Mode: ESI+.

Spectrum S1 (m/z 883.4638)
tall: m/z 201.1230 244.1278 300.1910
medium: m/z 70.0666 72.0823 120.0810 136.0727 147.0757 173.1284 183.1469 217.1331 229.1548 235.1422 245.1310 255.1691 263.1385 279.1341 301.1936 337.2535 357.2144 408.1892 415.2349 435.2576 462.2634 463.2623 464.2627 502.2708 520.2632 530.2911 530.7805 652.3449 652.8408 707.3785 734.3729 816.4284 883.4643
Small ions: 147.0757 C5H11N2O3+. Formula: undetermined. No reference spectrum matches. RT = 236 s

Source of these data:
Species: Mus musculus
Acquired on: impact
Method: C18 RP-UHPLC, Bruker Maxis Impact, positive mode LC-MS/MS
Tags: GNPS, Metabolomics, mus musculus
